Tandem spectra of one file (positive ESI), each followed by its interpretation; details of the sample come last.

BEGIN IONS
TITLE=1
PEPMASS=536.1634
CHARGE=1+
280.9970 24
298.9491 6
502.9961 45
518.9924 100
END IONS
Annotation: Reads as siloxane background ion. A better scan would help confirm this. (p = 0.93). Retention time: 18.5 min.

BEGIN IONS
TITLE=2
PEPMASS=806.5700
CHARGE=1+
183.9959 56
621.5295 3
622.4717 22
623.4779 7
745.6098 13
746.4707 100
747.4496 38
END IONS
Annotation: Tentative composition C46H81NO8P+. Much of the strong signal is not assigned to this ion. Retention time: 17.8 min.

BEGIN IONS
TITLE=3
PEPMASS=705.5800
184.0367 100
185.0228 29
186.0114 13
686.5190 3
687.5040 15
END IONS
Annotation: Tentative composition C40H82O7P+. A better scan would help confirm this. Retention time: 18.2 min.

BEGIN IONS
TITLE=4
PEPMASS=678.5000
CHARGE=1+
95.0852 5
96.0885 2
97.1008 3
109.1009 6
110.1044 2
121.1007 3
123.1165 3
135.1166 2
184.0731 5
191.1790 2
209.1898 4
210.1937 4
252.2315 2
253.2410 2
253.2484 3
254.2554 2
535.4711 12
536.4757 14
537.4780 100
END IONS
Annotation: Tentative composition C44H69ClNO2+. A better scan would help confirm this. Retention time: 18.0 min.

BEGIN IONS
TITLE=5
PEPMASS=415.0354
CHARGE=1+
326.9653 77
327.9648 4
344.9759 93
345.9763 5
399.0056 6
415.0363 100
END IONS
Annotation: Reads as inorganic or metal-containing ion. (p = 0.80). Retention time: 18.5 min.

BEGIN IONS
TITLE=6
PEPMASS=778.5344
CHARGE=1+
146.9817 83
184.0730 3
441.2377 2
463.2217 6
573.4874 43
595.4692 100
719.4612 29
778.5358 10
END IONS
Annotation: Tentative composition C42H78NNaO8P+. Class: Glycerophospholipids. (p = 0.51). Retention time: 17.7 min.
Peak formulas, by exact mass: 778.5358 precursor; 719.4612 C39H69NaO8P+ (loss of C3H9N); 573.4874 C37H65O4+; 463.2217 C23H37NaO6P+; 146.9817 C2H5NaO4P+

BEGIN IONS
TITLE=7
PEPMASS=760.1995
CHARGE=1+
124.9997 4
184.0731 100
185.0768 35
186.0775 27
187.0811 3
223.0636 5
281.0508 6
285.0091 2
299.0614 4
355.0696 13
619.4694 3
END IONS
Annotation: Reads as siloxane background ion. A better scan would help confirm this. (p = 0.93). Retention time: 17.8 min.

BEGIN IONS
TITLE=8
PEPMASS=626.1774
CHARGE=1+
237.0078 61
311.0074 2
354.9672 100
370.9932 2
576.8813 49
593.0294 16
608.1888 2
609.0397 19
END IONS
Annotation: Reads as siloxane background ion. A better scan would help confirm this. (p = 0.93). Retention time: 17.7 min.

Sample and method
Source: Homo sapiens
Instrument: LTQ Velos ETD
Study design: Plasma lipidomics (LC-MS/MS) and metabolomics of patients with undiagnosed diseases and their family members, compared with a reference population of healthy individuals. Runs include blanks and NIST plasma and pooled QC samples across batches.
Method: LC-MS/MS lipidomics, positive mode
Material: blood plasma
Clinical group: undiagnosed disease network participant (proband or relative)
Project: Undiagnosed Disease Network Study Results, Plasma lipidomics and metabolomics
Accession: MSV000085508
